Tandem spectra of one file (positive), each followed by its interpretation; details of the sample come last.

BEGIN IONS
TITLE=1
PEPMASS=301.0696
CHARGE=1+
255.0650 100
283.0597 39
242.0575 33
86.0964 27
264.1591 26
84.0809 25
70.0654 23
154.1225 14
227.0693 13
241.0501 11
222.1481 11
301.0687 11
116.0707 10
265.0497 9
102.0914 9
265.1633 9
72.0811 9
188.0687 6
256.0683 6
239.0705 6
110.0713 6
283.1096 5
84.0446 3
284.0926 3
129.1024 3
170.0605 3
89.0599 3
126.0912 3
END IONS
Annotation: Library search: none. Ranked ion formulas (unconfirmed): C10H14N4O5P+ (75% of fragment height); C11H14ClN4O4+ (78% of fragment height). Losses from the precursor: H2O to 283.0597, CH2O2 to 255.0650, C2H2O3 to 227.0693. Low-mass fragments fit 86.0964 C5H12N+, 84.0809 C5H10N+, 70.0654 C4H8N+. Often a marker: 86.0964 (leucine or isoleucine immonium), 84.0809 (lysine or pipecolate immonium), 70.0654 (proline immonium); isomers are possible. Retention time: 144 s.

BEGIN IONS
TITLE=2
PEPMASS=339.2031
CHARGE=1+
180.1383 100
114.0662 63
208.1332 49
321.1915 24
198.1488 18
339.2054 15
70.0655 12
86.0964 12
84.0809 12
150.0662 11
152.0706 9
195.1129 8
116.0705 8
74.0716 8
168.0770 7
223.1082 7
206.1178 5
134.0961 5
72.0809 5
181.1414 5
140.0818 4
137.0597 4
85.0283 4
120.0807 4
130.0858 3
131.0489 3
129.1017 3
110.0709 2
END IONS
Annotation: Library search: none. Ranked ion formulas (unconfirmed): C16H27N4O4+ (97% of fragment height). The first would be C16H26N4O4 as [M+H]+. Low-mass fragments fit 114.0662 C4H8N3O+, 86.0964 C5H12N+, 70.0655 C4H8N+. Retention time: 144 s.

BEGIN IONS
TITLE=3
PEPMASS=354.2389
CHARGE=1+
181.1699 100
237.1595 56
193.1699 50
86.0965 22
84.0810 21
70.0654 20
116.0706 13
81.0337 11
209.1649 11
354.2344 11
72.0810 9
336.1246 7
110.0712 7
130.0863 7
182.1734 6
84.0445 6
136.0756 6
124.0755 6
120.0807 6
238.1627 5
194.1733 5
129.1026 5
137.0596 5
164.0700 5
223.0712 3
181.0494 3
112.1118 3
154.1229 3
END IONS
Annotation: Ion C18H32N3O4+, likely [M+H]+ of C18H31N3O4; structure open. Retention time: 145 s.

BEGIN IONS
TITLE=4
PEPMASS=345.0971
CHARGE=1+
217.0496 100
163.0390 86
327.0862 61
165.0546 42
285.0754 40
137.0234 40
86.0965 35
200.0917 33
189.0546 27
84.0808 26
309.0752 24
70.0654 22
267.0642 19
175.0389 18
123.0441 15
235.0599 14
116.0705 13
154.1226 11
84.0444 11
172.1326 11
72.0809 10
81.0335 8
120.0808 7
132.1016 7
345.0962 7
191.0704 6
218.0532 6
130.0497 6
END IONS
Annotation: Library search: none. No formula scored well. Losses from the precursor: H2O to 327.0862, 2 H2O to 309.0752, C2H4O2 to 285.0754. Low-mass fragments fit 86.0965 C5H12N+, 84.0808 C5H10N+, 70.0654 C4H8N+. Often a marker: 86.0965 (leucine or isoleucine immonium), 84.0808 (lysine or pipecolate immonium), 70.0654 (proline immonium); isomers are possible. Retention time: 145 s.

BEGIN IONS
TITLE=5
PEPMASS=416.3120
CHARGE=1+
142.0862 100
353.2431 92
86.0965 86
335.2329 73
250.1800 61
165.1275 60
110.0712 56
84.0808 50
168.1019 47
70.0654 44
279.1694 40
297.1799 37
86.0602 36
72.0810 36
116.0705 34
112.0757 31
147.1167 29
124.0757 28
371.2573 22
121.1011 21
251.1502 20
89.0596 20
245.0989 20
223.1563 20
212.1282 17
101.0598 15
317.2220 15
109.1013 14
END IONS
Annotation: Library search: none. Ranked ion formulas (unconfirmed): C21H42N3O5+ (82% of fragment height). Low-mass fragments fit 165.1275 C11H17O+, 142.0862 C7H12NO2+, 86.0965 C5H12N+. Often a marker: 86.0965 (leucine or isoleucine immonium); isomers are possible. Retention time: 145 s.

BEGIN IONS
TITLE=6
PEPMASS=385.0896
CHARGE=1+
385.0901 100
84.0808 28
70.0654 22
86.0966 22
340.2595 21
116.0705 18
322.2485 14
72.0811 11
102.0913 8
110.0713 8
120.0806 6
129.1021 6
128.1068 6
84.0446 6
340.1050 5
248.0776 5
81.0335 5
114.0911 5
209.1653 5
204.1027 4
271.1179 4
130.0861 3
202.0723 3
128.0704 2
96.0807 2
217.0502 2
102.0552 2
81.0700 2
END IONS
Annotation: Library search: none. Ranked ion formulas (unconfirmed): C12H21N2O10S+ (75% of fragment height). Low-mass fragments fit 86.0966 C5H12N+, 84.0808 C5H10N+, 70.0654 C4H8N+. Often a marker: 86.0966 (leucine or isoleucine immonium), 84.0808 (lysine or pipecolate immonium), 70.0654 (proline immonium); isomers are possible. Retention time: 146 s.

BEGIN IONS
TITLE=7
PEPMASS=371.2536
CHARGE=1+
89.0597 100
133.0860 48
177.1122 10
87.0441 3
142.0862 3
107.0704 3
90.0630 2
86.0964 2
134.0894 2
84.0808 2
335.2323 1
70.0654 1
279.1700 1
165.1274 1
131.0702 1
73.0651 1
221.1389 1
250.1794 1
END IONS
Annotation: Tentative composition C19H35N2O5+. This scan alone may not settle the call. Retention time: 147 s.

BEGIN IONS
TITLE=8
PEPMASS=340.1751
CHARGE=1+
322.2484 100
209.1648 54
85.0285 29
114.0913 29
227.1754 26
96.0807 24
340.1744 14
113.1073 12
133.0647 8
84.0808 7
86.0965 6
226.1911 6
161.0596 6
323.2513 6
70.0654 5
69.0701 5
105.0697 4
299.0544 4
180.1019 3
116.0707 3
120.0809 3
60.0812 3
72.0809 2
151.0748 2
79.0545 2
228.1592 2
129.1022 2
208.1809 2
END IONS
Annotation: The ion is C17H26NO6+. This scan alone may not settle the call. Retention time: 147 s.

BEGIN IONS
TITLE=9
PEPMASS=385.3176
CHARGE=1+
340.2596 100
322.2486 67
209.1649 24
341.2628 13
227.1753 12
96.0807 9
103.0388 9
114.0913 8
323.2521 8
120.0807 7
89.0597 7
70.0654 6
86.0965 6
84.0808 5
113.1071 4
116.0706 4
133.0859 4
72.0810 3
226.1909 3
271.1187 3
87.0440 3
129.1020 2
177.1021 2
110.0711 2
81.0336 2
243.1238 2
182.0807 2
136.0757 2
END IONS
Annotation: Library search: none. Ranked ion formulas (unconfirmed): C20H41N4O3+ (88% of fragment height). Losses from the precursor: C2H7N to 340.2596. Low-mass fragments fit 114.0913 C6H12NO+, 103.0388 C4H7O3+, 96.0807 C6H10N+. Retention time: 149 s.

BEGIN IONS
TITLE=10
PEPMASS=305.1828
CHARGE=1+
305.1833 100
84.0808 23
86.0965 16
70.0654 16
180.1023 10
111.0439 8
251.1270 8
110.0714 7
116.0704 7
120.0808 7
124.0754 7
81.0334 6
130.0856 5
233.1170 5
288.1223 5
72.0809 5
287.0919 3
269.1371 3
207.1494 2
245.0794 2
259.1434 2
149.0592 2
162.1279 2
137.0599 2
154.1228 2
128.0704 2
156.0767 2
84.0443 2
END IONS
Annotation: Ion C15H26N2NaO3+, likely [M+Na]+ of C15H26N2O3; structure open. This ion alone may not settle the call. Retention time: 150 s.

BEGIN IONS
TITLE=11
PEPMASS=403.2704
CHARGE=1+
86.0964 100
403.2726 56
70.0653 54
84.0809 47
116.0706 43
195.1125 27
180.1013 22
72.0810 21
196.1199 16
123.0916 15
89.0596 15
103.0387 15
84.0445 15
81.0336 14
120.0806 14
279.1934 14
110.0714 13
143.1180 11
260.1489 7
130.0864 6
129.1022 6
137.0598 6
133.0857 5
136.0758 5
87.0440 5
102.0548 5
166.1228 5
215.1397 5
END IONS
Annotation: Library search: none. Ranked ion formulas (unconfirmed): C22H35N4O3+ (97% of fragment height). Low-mass fragments fit 86.0964 C5H12N+, 84.0809 C5H10N+, 70.0653 C4H8N+. Often a marker: 86.0964 (leucine or isoleucine immonium), 84.0809 (lysine or pipecolate immonium), 70.0653 (proline immonium); isomers are possible. Retention time: 151 s.

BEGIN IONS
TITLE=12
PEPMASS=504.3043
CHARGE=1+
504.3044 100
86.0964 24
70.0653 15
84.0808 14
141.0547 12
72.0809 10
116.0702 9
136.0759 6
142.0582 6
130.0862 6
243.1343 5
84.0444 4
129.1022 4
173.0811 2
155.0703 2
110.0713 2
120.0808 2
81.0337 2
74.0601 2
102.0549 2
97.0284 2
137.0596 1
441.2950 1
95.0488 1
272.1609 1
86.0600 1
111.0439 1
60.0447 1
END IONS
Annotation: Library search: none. Ranked ion formulas (unconfirmed): C25H43N3NaO6+ (100% of fragment height). Low-mass fragments fit 86.0964 C5H12N+, 84.0808 C5H10N+, 70.0653 C4H8N+. Often a marker: 86.0964 (leucine or isoleucine immonium), 84.0808 (lysine or pipecolate immonium), 70.0653 (proline immonium); isomers are possible. Retention time: 153 s.

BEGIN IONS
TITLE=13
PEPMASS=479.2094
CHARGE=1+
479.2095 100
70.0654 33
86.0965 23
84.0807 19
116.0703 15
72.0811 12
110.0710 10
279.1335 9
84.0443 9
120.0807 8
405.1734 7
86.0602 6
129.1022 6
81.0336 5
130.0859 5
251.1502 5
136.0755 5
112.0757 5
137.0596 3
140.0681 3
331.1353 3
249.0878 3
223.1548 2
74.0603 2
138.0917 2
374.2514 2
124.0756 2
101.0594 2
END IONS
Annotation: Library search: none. No formula scored well. Low-mass fragments fit 86.0965 C5H12N+, 84.0807 C5H10N+, 70.0654 C4H8N+. Often a marker: 86.0965 (leucine or isoleucine immonium), 84.0807 (lysine or pipecolate immonium), 70.0654 (proline immonium); isomers are possible. Retention time: 154 s.

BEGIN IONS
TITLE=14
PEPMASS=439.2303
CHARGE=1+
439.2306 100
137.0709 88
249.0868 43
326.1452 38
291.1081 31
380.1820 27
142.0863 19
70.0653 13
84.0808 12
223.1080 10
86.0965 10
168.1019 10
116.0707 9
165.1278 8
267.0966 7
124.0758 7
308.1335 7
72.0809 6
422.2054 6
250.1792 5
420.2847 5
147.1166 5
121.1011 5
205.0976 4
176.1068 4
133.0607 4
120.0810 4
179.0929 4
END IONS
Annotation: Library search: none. Ranked ion formulas (unconfirmed): C19H31N6O6+ (94% of fragment height). Low-mass fragments fit 142.0863 C7H12NO2+, 137.0709 C7H9N2O+, 70.0653 C4H8N+. Retention time: 154 s.

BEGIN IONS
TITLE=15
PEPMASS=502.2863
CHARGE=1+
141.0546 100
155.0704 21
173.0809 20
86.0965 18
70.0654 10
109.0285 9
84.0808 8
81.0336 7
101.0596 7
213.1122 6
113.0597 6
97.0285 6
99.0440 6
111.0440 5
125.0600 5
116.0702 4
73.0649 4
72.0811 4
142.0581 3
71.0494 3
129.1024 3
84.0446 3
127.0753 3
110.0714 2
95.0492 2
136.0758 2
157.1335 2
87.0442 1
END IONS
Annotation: Fragments: 173.0809 C8H13O4+, 155.0704 C8H11O3+, 141.0546 C7H9O3+, 109.0285 C6H5O2+. Ion C21H44NO12+, likely [M+NH4]+ of C21H40O12; structure open. Retention time: 155 s.

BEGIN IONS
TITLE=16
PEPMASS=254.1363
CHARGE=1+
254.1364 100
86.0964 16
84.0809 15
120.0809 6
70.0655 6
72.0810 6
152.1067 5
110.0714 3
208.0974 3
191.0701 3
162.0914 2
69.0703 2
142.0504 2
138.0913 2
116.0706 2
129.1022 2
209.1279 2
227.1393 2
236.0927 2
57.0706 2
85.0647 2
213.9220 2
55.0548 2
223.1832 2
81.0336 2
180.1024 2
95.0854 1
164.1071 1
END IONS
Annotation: Ion C11H21NNaO4+, likely [M+Na]+ of C11H21NO4; structure open. This ion alone may not settle the call. Retention time: 155 s.

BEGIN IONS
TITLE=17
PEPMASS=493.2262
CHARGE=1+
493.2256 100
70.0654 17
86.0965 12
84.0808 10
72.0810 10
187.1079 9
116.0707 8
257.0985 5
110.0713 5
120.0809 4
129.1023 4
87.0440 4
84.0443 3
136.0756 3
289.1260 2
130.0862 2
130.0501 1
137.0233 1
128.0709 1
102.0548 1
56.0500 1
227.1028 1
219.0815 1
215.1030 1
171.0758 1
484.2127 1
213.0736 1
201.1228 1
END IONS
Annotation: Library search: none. No formula scored well. Low-mass fragments fit 86.0965 C5H12N+, 84.0808 C5H10N+, 70.0654 C4H8N+. Often a marker: 86.0965 (leucine or isoleucine immonium), 84.0808 (lysine or pipecolate immonium), 70.0654 (proline immonium); isomers are possible. Retention time: 157 s.

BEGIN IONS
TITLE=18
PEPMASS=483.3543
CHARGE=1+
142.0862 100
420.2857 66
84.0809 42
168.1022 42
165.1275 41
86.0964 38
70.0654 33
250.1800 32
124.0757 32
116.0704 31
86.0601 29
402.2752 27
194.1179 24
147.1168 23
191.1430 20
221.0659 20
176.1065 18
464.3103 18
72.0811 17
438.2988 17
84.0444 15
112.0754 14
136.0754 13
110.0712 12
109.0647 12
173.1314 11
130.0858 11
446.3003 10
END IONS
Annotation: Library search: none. Ranked ion formulas (unconfirmed): C25H47N4O5+ (93% of fragment height). Low-mass fragments fit 165.1275 C11H17O+, 142.0862 C7H12NO2+, 84.0809 C5H10N+. Often a marker: 84.0809 (lysine or pipecolate immonium); isomers are possible. Retention time: 158 s.

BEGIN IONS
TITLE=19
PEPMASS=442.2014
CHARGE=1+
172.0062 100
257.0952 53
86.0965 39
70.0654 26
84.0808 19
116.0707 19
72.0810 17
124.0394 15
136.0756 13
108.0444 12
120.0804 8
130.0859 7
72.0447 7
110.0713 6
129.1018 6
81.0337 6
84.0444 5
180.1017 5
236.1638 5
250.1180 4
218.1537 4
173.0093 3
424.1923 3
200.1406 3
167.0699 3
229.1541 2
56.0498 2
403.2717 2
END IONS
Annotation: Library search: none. Ranked ion formulas (unconfirmed): C20H32N3O6S+ (100% of fragment height). Low-mass fragments fit 86.0965 C5H12N+, 84.0808 C5H10N+, 70.0654 C4H8N+. Often a marker: 86.0965 (leucine or isoleucine immonium), 84.0808 (lysine or pipecolate immonium), 70.0654 (proline immonium); isomers are possible. Retention time: 160 s.

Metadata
Sample origin: Homo sapiens
Acquired on: Q Exactive
Sample: material: stool; method: C18 RP UHPLC positive, Q Exactive; treatment: stored dry (no buffer)
Dataset: Neurogerm Core buffer-stored samples.
Tags: GNPS, Metabolomics, Stool, Feces, Buffered, Optimization
Repository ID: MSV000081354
